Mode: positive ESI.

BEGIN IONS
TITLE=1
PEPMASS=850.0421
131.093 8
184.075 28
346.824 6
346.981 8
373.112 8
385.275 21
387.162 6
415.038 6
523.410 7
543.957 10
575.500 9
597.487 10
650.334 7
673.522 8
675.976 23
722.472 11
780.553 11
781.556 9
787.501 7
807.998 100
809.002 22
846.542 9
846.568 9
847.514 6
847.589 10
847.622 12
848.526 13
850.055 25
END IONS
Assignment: Losses from the precursor: C3H6 to 807.998. Eluted at 663 s.

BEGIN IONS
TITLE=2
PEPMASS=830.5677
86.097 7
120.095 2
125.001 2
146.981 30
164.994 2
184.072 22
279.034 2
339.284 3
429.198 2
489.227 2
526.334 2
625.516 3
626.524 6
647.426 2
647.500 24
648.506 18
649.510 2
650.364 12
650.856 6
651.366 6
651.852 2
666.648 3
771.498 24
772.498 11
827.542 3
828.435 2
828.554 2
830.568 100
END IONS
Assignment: Probably PC 38:5, C46H82NO8P, as [M+Na]+. Eluted at 636 s.
Peak assignments: 830.568 = precursor; 772.498 = C43H74NaO8P+•; 339.284 = C19H40NaO3+; 146.981 = C2H5NaO4P+; 86.097 = C5H12N+

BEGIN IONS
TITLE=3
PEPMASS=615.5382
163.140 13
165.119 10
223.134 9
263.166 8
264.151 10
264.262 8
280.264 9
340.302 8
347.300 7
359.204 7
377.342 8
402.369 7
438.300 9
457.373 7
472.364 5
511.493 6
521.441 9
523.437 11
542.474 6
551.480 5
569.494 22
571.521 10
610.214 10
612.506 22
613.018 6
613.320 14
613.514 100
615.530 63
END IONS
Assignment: Tentative composition C40H71O4+. This scan alone may not settle the call. Eluted at 858 s.

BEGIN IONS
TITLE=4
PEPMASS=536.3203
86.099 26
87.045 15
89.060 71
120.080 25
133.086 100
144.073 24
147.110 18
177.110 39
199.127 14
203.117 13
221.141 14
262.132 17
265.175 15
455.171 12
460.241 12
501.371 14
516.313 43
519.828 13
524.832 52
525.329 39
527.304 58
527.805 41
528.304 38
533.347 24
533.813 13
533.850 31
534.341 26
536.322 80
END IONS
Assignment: Losses from the precursor: HF to 516.313. Small ions: 133.086 C6H13O3+, 89.060 C4H9O2+. Possible markers: 133.086 (polyethylene glycol unit), 89.060 (polyethylene glycol unit). Eluted at 234 s.

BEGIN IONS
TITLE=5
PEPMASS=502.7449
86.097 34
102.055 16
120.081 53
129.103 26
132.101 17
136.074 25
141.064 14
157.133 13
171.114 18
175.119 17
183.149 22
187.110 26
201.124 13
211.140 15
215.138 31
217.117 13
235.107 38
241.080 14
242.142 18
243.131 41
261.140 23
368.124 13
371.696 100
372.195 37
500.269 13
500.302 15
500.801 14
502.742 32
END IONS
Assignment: Small ions: 129.103 C6H13N2O+, 120.081 C8H10N+, 102.055 C4H8NO2+, 86.097 C5H12N+. Possible markers: 120.081 (phenylalanine immonium), 86.097 (leucine or isoleucine immonium). Eluted at 151 s.

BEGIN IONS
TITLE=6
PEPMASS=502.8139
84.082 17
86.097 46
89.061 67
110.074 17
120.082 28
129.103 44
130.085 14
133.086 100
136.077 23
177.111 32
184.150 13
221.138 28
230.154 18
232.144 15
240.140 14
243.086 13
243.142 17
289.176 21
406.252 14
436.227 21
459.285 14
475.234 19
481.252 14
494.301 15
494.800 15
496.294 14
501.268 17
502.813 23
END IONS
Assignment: Small ions: 89.061 C4H9O2+, 86.097 C5H12N+. Possible markers: 89.061 (polyethylene glycol unit), 86.097 (leucine or isoleucine immonium). Eluted at 229 s.

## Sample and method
Organism: Mus musculus
MS platform: maXis
Preparation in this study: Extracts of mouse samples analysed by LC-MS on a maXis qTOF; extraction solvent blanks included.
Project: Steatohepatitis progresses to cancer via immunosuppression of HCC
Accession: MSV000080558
